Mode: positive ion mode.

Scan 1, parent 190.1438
(56.9652 0.356)
(69.0339 0.367) = C4H5O+
(71.0494 0.233) = C4H7O+
(81.0700 0.637) = C6H9+
(83.0493 0.291) = C5H7O+
(84.9598 0.304)
(85.0284 0.176) = C4H5O2+
(87.0443 0.269) = C4H7O2+
(93.0699 0.242) = C7H9+ (loss of C2H11NO3)
(95.0493 0.564) = C6H7O+ (loss of C3H13NO2)
(97.0649 0.288) = C6H9O+ (loss of C3H11NO2)
(97.1013 0.220) = C7H13+ (loss of C2H7NO3)
(99.0440 0.266) = C5H7O2+ (loss of C4H13NO)
(101.0598 0.167) = C5H9O2+ (loss of C4H11NO)
(105.9629 0.206)
(109.0648 0.336) = C7H9O+ (loss of C2H11NO2)
(111.0806 0.340) = C7H11O+ (loss of C2H9NO2)
(113.0597 0.267) = C6H9O2+ (loss of C3H11NO)
(116.9663 0.333)
(125.0599 0.581)
(125.0960 0.260) = C8H13O+ (loss of CH7NO2)
(127.0754 0.205) = C7H11O2+ (loss of C2H9NO)
(129.0545 0.188)
(139.9822 0.729)
(153.0908 0.239)
(155.0703 0.495)
(167.9770 1.000)
(173.0810 0.226)
Interpretation: C9H20NO3+; most likely C9H16O3 as [M+NH4]+. No structure assigned. (p = 0.90). Observed at 0.6 min.

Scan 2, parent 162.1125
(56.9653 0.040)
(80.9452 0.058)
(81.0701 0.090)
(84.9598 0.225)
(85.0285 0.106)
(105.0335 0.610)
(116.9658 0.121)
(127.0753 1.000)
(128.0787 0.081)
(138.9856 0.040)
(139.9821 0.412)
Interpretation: C7H16NO3+; most likely C7H12O3 as [M+NH4]+. No structure assigned. Some main peaks are unassigned, so the spectrum may be mixed. Observed at 0.6 min.

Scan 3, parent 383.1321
(85.0284 0.060) = C4H5O2+
(95.0426 0.039)
(97.0283 0.162) = C5H5O2+
(115.0387 0.072) = C5H7O3+
(127.0387 0.062) = C6H7O3+
(132.1751 0.041)
(140.0683 0.073)
(157.0498 0.173) = C7H9O4+
(160.2037 0.047)
(239.0882 0.054) = C10H16NaO5+
(252.0729 0.089)
(282.8487 0.053)
(383.1313 1.000) = precursor
Interpretation: Best ion formula, uncertain: C16H24NaO9+. This scan alone may not settle the call. (p = 0.70). Observed at 0.7 min.

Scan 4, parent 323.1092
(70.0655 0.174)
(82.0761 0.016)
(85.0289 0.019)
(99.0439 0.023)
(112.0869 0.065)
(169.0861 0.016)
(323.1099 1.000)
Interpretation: Small ions: 112.0869 C5H10N3+, 85.0289 C4H5O2+, 70.0655 C4H8N+. Tentative formulas, best first: C12H15N6O5+ 0.21. Observed at 0.7 min.

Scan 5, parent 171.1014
(55.0547 0.172) = C4H7+
(56.9653 0.135)
(71.0494 0.184) = C4H7O+
(72.0447 0.249)
(79.0544 0.123) = C6H7+ (loss of C3H8O3)
(81.0701 0.196) = C6H9+ (loss of C3H6O3)
(83.0493 0.214) = C5H7O+ (loss of C4H8O2)
(83.0856 0.148) = C6H11+ (loss of C3H4O3)
(84.9599 0.151)
(88.9527 0.147)
(89.0710 0.354)
(93.0699 0.165) = C7H9+ (loss of C2H6O3)
(95.0492 0.459) = C6H7O+ (loss of C3H8O2)
(97.0649 0.125) = C6H9O+ (loss of C3H6O2)
(107.0855 0.133) = C8H11+ (loss of CH2O2 + H2O)
(109.0648 0.225) = C7H9O+ (loss of C2H6O2)
(111.0441 0.664) = C6H7O2+ (loss of C3H8O)
(111.0805 0.747) = C7H11O+ (loss of C2H4O2)
(113.0598 0.185) = C6H9O2+ (loss of C3H6O)
(124.0758 0.204)
(125.0598 0.333) = C7H9O2+ (loss of C2H6O)
(125.0961 0.170) = C8H13O+ (loss of CH2O2)
(125.9612 0.142)
(130.9664 0.323)
(139.0390 1.000)
(148.9771 0.654)
(153.0553 0.107)
(153.0910 0.863) = C9H13O2+ (loss of H2O)
Interpretation: C9H15O3+; most likely C9H14O3 as [M+H]+. No structure assigned. (p = 0.95). Observed at 0.7 min.

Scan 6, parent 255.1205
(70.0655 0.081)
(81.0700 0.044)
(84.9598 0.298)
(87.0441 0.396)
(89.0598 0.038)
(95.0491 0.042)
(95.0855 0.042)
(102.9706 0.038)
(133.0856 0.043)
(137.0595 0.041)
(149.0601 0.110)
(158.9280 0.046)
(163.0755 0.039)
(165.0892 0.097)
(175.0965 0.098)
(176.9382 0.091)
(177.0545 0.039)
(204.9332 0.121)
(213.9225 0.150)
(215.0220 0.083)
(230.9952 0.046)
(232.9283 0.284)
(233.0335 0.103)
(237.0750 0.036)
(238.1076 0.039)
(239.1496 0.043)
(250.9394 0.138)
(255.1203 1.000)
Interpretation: Small ions: 95.0855 C7H11+, 89.0598 C4H9O2+, 87.0441 C4H7O2+, 81.0700 C6H9+, 70.0655 C4H8N+. Observed at 0.7 min.

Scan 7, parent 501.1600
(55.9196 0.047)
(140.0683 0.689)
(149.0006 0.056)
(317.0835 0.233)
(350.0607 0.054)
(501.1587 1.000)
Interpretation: Best ion formula, uncertain: C20H30NaO13+. This scan alone may not settle the call. Observed at 0.7 min.

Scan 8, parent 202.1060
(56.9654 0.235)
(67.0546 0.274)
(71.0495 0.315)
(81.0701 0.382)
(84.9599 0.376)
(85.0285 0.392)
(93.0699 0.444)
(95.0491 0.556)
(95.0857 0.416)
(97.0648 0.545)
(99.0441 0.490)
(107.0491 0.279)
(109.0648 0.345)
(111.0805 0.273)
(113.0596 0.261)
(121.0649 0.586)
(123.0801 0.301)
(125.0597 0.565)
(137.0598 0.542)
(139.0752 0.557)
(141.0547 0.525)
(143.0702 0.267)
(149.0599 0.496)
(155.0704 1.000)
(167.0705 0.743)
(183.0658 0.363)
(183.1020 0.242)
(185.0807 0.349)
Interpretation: Precursor loses NH3 to 185.0807. Small ions: 155.0704 C8H11O3+, 143.0702 C7H11O3+, 141.0547 C7H9O3+, 125.0597 C7H9O2+, 113.0596 C6H9O2+, 111.0805 C7H11O+, 109.0648 C7H9O+, 99.0441 C5H7O2+, 97.0648 C6H9O+, 95.0857 C7H11+, 95.0491 C6H7O+, 93.0699 C7H9+, 85.0285 C4H5O2+, 81.0701 C6H9+, 71.0495 C4H7O+, 67.0546 C5H7+. Observed at 0.7 min.

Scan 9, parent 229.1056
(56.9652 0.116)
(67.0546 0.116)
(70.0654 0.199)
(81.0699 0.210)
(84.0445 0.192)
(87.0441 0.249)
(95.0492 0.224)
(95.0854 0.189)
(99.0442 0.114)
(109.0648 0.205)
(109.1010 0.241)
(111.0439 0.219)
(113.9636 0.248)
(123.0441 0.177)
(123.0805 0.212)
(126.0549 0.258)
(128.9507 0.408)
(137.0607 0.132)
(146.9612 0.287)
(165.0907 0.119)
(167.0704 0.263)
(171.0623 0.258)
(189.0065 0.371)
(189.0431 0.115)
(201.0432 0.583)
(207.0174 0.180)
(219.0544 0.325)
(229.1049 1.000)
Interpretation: Precursor loses CH2O2 + H2O to 165.0907. Small ions: 123.0805 C8H11O+, 123.0441 C7H7O2+, 109.1010 C8H13+, 109.0648 C7H9O+, 99.0442 C5H7O2+, 95.0854 C7H11+, 95.0492 C6H7O+, 87.0441 C4H7O2+, 84.0445 C4H6NO+, 81.0699 C6H9+, 70.0654 C4H8N+, 67.0546 C5H7+. Observed at 0.7 min.

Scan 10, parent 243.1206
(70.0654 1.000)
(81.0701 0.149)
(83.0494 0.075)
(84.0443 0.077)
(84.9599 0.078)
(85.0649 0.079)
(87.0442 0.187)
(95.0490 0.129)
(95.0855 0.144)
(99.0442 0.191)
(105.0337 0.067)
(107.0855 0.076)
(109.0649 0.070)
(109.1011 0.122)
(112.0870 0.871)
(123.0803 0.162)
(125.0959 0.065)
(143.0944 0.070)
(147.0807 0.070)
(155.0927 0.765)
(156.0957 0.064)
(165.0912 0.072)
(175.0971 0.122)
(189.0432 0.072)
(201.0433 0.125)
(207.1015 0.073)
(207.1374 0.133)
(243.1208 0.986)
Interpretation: Small ions: 155.0927 C6H11N4O+, 107.0855 C8H11+, 87.0442 C4H7O2+, 85.0649 C5H9O+, 84.0443 C4H6NO+, 81.0701 C6H9+, 70.0654 C4H8N+. Observed at 0.7 min.

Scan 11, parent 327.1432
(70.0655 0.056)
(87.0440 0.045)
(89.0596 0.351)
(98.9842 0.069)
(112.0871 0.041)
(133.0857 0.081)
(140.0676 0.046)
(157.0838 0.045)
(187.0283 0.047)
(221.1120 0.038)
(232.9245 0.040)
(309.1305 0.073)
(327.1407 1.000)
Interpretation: Small ions: 89.0596 C4H9O2+, 87.0440 C4H7O2+, 70.0655 C4H8N+. Observed at 0.7 min.

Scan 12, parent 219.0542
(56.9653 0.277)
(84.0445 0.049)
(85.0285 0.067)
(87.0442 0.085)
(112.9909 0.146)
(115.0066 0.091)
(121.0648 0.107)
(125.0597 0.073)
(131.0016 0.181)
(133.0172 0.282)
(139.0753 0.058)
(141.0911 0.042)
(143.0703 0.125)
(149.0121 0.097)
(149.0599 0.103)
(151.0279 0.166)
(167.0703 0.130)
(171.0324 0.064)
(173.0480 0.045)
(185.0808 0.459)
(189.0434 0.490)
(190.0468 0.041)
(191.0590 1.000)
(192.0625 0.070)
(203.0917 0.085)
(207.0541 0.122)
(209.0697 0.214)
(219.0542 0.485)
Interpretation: Probably not a sample metabolite as such: calcium adduct ion, CaC7H15O5+. This scan alone may not settle the call. (p = 0.95). Observed at 0.7 min.

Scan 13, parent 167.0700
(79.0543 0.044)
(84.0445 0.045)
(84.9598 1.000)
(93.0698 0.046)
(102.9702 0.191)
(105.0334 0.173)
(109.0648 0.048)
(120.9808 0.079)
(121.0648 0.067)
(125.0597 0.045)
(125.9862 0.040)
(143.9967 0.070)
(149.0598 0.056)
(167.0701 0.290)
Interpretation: Ion formula C9H11O3+; adduct and structure open. Some main peaks are unassigned, so the spectrum may be mixed. Observed at 0.7 min.

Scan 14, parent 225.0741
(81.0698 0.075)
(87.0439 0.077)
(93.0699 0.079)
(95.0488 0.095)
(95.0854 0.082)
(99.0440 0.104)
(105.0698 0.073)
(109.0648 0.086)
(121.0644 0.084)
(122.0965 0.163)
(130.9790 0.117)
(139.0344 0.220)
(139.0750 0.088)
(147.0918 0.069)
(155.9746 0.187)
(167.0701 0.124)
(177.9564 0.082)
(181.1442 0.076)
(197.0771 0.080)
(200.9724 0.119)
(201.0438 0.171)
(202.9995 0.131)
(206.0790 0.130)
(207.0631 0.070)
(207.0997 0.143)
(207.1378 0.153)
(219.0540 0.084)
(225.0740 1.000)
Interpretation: Precursor loses H2O to 207.0631, C3H2O3 to 139.0750. Small ions: 109.0648 C7H9O+, 105.0698 C8H9+, 95.0854 C7H11+, 93.0699 C7H9+, 87.0439 C4H7O2+, 81.0698 C6H9+. Observed at 0.7 min.

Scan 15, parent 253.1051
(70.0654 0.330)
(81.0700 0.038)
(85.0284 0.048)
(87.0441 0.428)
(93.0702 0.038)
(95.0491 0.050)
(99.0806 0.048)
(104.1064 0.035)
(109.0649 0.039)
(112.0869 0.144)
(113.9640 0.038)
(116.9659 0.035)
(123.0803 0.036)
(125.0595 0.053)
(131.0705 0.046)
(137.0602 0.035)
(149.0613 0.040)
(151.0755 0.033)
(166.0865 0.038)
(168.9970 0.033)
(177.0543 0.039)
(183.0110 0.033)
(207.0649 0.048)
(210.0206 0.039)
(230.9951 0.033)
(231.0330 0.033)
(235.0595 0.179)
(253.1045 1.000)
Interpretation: Precursor loses C2H8NO4P to 112.0869. Small ions: 131.0705 C6H11O3+, 112.0869 C5H10N3+, 109.0649 C7H9O+, 104.1064 C5H14NO+, 99.0806 C6H11O+, 95.0491 C6H7O+, 93.0702 C7H9+, 87.0441 C4H7O2+, 85.0284 C4H5O2+, 81.0700 C6H9+, 70.0654 C4H8N+. Observed at 0.7 min.

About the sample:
Organism or sample type: Homo sapiens
Mass spectrometer: Q Exactive
Material: arm skin swab
Method: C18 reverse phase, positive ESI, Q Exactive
Time: day 6
Extract: ethanol-water (9:1)
Accession: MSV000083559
